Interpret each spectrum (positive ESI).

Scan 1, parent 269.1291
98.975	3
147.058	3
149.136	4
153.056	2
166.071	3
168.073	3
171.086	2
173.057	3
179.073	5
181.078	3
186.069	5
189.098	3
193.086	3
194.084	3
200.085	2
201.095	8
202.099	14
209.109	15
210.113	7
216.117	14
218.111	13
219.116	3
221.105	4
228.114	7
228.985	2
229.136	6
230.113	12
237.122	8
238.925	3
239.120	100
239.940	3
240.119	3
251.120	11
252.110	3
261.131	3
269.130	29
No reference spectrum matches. Ranked ion formulas (unconfirmed): C14H22O3P+ (score 0.48, explains 39%). Losses from the precursor: H2O to 251.120, CH2O to 239.120, C2H4O2 to 209.109. Retention time: 8.6 min.

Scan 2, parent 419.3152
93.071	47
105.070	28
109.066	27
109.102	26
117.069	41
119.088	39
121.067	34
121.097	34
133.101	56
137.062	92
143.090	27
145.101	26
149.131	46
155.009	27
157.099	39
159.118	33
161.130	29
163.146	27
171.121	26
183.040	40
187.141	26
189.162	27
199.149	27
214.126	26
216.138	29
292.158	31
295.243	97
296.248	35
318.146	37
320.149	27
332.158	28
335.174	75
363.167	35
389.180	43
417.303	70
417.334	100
Ion formula probably C26H43O4+. Retention time: 8.9 min.

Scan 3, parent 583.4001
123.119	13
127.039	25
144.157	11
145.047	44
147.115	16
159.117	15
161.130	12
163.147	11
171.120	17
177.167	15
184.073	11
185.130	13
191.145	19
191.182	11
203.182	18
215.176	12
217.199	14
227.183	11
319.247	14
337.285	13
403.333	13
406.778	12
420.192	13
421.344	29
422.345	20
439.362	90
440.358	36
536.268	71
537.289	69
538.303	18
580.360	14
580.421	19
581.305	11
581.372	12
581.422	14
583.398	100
Ion formula probably C36H55O6+. A better scan would help confirm this. Some main peaks are unassigned, so the spectrum may be mixed. Retention time: 9.1 min.

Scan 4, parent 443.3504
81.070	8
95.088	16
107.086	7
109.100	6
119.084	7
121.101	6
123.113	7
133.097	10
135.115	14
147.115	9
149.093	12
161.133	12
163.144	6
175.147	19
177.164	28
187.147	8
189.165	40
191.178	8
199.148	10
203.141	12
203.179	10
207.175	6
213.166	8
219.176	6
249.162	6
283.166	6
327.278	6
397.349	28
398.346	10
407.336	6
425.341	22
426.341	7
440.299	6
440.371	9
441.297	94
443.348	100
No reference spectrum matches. Formula: undetermined. Losses from the precursor: H2O to 425.341. Fragments with one fitting formula: 163.144 C7H19N2O2+, 161.133 C12H17+, 133.097 C5H13N2O2+, 121.101 C9H13+, 107.086 C8H11+, 81.070 C6H9+. Retention time: 9.1 min.

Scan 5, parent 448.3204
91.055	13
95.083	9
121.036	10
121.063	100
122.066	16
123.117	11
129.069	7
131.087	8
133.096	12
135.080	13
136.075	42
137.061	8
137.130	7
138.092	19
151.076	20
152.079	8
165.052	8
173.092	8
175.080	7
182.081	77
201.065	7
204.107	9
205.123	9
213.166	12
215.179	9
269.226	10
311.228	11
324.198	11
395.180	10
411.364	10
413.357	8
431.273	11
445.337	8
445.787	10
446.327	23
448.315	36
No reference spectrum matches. Formula: undetermined. Fragments with one fitting formula: 151.076 C9H11O2+, 138.092 C8H12NO+, 137.061 C8H9O2+, 129.069 C10H9+, 123.117 C9H15+, 91.055 C7H7+. Retention time: 9.4 min.

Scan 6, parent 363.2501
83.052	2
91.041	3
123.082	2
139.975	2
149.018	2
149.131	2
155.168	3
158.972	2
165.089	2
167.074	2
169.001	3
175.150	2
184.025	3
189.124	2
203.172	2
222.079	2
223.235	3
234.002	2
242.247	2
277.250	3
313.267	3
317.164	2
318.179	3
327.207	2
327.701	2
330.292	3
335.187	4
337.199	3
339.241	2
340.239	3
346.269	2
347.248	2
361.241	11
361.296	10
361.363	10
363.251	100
Ion formula probably C20H36NaO4+. A better scan would help confirm this. Retention time: 9.2 min.

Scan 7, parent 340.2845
81.070	10	C6H9+
83.085	7	C6H11+
94.064	7	C6H8N+
95.086	18	C7H11+
97.097	5
109.102	9	C8H13+
121.100	15
123.119	10
133.103	7
135.116	6
137.132	4	C10H17+
139.111	5
145.101	5	C11H13+ (C9H25NO3 lost)
147.116	9	C11H15+ (C9H23NO3 lost)
161.130	6
165.128	9
182.186	6
197.152	5
233.218	4
243.211	4	C18H27+ (C2H11NO3 lost)
245.226	10	C18H29+ (C2H9NO3 lost)
250.253	8	C17H32N+ (C3H6O3 lost)
261.223	19	C18H29O+ (C2H9NO2 lost)
262.253	100	C18H32N+ (C2H6O3 lost)
263.257	18
279.233	46	C18H31O2+ (C2H7NO lost)
280.264	7	C18H34NO+ (C2H4O2 lost)
282.284	5
297.238	4
304.265	29	C20H34NO+ (2 H2O lost)
305.268	5
307.259	4
322.273	47	C20H36NO2+ (H2O lost)
323.275	19
324.288	5
325.273	12
Likely the lipid Cer 20:2;O2 (C20H37NO3, [M+H]+). Estimated probability 0.74. Retention time: 7.8 min.

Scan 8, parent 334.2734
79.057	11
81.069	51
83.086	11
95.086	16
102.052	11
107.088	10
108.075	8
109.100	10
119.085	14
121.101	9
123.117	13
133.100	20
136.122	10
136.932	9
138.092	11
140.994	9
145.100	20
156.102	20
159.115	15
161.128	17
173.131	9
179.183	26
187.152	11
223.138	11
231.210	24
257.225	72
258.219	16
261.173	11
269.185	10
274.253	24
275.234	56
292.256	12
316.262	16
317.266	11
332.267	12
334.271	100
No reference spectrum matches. Formula: undetermined. Losses from the precursor: C2H4O2 to 274.253. Fragments with one fitting formula: 156.102 C8H14NO2+, 138.092 C8H12NO+, 123.117 C9H15+, 121.101 C9H13+, 119.085 C9H11+, 95.086 C7H11+, 83.086 C6H11+. Retention time: 7.7 min.

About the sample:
Organism: Mus musculus
Acquired on: maXis
Extract: ethanol-water (9:1)
Strain: FVB
Health: TGFbrko
Treatment: normal chow diet
Method: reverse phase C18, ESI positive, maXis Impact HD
Antibiotics: none
Time: 2-3 months
Material: feces
Data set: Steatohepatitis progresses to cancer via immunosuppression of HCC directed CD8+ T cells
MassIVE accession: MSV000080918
